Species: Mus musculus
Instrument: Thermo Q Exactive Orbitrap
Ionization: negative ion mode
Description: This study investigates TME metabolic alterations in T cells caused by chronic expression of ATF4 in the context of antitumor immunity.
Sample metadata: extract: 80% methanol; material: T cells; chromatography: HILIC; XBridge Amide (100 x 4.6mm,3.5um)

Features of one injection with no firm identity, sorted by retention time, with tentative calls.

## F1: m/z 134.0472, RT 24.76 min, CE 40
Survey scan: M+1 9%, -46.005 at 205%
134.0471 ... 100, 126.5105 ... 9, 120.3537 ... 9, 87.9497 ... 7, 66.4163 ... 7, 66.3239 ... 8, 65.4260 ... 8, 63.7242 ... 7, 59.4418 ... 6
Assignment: The ion is C5H4N5-. This scan alone may not settle the call.

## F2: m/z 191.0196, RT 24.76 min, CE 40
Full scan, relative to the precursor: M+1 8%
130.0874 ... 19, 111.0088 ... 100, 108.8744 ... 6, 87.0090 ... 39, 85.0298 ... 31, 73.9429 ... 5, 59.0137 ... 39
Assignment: [M-H]- of C6H8O7, probably Citric acid, O=C(O)CC(O)(CC(=O)O)C(=O)O. Likely class: Carboxylic acids and derivatives.
Peak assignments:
59.0137 C2H3O2- acetate or sugar cross-ring ion
85.0298 C4H5O2-
87.0090 C3H3O3-
111.0088 C5H3O3-
Candidates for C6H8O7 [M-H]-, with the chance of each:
Citric acid, O=C(O)CC(O)(CC(=O)O)C(=O)O (0.79)
none of these (0.21)

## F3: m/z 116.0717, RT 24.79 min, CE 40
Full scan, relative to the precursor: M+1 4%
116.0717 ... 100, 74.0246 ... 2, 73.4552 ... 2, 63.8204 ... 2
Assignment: The ion is C5H10NO2-. This scan alone may not settle the call.

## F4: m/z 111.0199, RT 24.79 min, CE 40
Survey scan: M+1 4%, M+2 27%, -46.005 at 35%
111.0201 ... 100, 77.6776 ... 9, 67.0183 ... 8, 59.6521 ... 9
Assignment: The ion is C4H3N2O2-. This scan alone may not settle the call.

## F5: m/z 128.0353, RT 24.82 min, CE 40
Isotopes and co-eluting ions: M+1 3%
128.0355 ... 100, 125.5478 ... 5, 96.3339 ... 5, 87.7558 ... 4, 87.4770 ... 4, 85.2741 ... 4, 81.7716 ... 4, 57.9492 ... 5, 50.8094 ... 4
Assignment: Best ion formula, uncertain: C5H6NO3-. This scan alone may not settle the call.

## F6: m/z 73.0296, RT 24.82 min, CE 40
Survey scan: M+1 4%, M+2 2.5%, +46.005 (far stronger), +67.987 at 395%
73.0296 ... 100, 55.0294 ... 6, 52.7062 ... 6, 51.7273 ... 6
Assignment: Best ion formula, uncertain: C3H5O2-. Possibly formed in the source.

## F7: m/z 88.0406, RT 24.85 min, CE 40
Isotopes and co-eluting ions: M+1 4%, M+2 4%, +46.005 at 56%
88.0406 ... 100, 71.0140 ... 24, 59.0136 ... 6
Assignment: [M-H]- of C3H7NO2; a weak lead is Alanine, CC(N)C(=O)O or something close to it.
Peak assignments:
59.0136 C2H3O2-
71.0140 C3H3O2-
88.0406 precursor
Candidates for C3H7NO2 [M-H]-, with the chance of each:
Alanine, CC(N)C(=O)O (0.41)
beta-Alanine, NCCC(=O)O (0.06)
none of these (0.53)

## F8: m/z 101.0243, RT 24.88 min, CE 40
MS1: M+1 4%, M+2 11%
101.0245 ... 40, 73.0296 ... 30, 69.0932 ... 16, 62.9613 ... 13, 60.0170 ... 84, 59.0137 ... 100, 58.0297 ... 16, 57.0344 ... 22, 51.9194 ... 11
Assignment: Ion C4H5O3-, likely [M-H]- of C4H6O3; structure open. This scan alone may not settle the call.
Peak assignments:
57.0344 C3H5O-
59.0137 C2H3O2-
73.0296 C3H5O2-
101.0245 precursor
Candidates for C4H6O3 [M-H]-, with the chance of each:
2-methylprop-2-eneperoxoic acid, C=C(C)C(=O)OO (0.27)
but-2-eneperoxoic acid, CC=CC(=O)OO (0.06)
oxido(3-oxobutan-2-ylidene)oxidanium, CC(=O)C(C)=[O+][O-] (0.03)
none of these (0.64)

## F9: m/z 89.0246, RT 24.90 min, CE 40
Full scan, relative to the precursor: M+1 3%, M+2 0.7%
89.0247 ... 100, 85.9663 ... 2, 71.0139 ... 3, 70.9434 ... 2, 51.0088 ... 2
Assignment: Best ion formula, uncertain: C3H5O3-.
Peak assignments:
51.0088 H3O3-
71.0139 C3H3O2-
89.0247 precursor
Candidates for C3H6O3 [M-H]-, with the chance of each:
Lactic acid, CC(O)C(=O)O (0.30)
none of these (0.70)

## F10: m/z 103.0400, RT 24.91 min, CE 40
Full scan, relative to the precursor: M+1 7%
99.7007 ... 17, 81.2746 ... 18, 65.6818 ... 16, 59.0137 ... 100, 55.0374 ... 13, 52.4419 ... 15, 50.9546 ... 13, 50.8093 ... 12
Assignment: The ion is C4H7O3-. Some main peaks are unassigned, so the spectrum may be mixed.

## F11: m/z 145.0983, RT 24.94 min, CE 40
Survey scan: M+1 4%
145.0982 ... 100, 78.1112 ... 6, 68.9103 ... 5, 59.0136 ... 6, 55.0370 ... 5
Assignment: The ion is C6H13N2O2-. This scan alone may not settle the call.

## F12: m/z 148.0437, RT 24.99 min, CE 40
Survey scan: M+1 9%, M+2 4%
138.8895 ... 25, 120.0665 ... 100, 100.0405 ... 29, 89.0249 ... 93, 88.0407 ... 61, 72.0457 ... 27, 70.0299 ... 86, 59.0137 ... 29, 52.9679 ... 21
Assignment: Best ion formula, uncertain: C5H10NO2S-.
